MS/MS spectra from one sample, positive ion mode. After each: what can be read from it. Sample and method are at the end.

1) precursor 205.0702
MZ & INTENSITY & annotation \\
85.0292 & 10000 & C4H5O2+ \\
149.0238 & 4751 &  \\
160.0609 & 2812 &  \\
205.0689 & 2014 & C6H14NaO6+ precursor \\
145.0500 & 1226 & C6H9O4+ (loss of H5NaO2) \\
60.0817 & 1216 &  \\
86.0325 & 807 &  \\
97.0292 & 566 & C5H5O2+ \\
144.1024 & 334 &  \\
81.0344 & 333 &  \\
-> Likely Mannitol, OCC(O)C(O)C(O)C(O)CO or a close isomer (C6H14O6, [M+Na]+). A better scan would help confirm this. Retention 98 s.
Possible structures for C6H14O6 [M+Na]+ (probability): Mannitol, OCC(O)C(O)C(O)C(O)CO 0.77 | not listed 0.23

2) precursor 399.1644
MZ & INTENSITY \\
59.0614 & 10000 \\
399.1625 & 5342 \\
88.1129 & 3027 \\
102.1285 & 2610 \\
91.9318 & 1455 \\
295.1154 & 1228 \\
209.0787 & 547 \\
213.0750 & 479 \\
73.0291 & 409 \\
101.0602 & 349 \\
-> By mass alone: 102.1285 C6H16N+, 88.1129 C5H14N+, 59.0614 C2H7N2+. No formula scored well. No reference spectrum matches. Retention 112 s.

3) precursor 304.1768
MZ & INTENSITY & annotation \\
113.0603 & 10000 & C6H9O2+ \\
69.0345 & 852 & C4H5O+ \\
114.0638 & 670 &  \\
88.1129 & 338 &  \\
59.0612 & 264 &  \\
75.0448 & 187 &  \\
273.0016 & 154 &  \\
85.0294 & 148 &  \\
168.9950 & 114 &  \\
118.0868 & 107 &  \\
-> [M+NH4]+ of C14H22O6; a weak lead is C=C(C)C(=O)OCCOCCOCCOC(=O)C(=C)C or something close to it. Class: Carboxylic acids and derivatives. Retention 114 s.
Possible structures for C14H22O6 [M+NH4]+ (probability): C=C(C)C(=O)OCCOCCOCCOC(=O)C(=C)C 0.43 | not listed 0.57

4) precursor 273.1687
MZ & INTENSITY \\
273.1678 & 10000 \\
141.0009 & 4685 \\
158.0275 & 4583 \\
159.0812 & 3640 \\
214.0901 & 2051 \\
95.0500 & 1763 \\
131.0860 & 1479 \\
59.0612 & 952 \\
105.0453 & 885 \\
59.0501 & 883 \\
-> By mass alone: 131.0860 C10H11+, 59.0612 C2H7N2+, 59.0501 C3H7O+. No formula scored well. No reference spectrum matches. Retention 114 s.

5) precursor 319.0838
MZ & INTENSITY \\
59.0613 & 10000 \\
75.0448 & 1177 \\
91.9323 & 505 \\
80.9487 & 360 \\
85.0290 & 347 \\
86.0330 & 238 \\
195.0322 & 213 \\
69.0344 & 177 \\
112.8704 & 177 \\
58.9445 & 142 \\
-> By mass alone: 75.0448 C3H7O2+, 59.0613 C2H7N2+. Candidate ion formulas, none certain: C15H16N2O4P+ 0.18. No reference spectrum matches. Retention 121 s.

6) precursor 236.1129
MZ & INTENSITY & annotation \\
159.0654 & 10000 & C7H11O4+ (loss of C2H7NO2) \\
194.1545 & 5684 &  \\
113.0605 & 2852 & C6H9O2+ \\
118.1228 & 2399 &  \\
195.0373 & 1114 &  \\
196.1699 & 1046 &  \\
59.0500 & 873 & C3H7O+ \\
195.1581 & 860 &  \\
177.0559 & 856 &  \\
103.0757 & 737 & C5H11O2+ \\
-> Ion formula probably C9H18NO6+. Retention 190 s.

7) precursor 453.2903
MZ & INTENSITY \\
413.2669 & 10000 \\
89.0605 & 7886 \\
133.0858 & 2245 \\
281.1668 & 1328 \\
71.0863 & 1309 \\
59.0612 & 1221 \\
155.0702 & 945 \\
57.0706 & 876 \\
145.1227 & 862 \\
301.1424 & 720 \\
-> By mass alone: 89.0605 C4H9O2+, 71.0863 C5H11+, 59.0612 C2H7N2+, 57.0706 C4H9+. No formula scored well. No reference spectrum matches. Retention 192 s.

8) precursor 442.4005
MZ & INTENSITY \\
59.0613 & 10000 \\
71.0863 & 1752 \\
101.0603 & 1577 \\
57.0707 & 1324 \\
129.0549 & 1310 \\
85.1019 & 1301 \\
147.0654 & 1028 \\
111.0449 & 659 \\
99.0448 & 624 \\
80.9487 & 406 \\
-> By mass alone: 85.1019 C6H13+, 71.0863 C5H11+, 59.0613 C2H7N2+, 57.0707 C4H9+. Candidate ion formulas, none certain: C25H52N3O3+ 0.30. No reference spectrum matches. Retention 258 s.

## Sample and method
Organism or sample type: Homo sapiens
Instrument: Q-Exactive
Study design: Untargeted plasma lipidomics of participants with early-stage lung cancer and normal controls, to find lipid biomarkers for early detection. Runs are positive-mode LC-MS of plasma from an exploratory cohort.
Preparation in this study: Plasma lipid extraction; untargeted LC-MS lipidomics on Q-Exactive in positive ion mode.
Sample: material: plasma; method: positive mode LC-MS, Q-Exactive; clinical group: normal control
Dataset: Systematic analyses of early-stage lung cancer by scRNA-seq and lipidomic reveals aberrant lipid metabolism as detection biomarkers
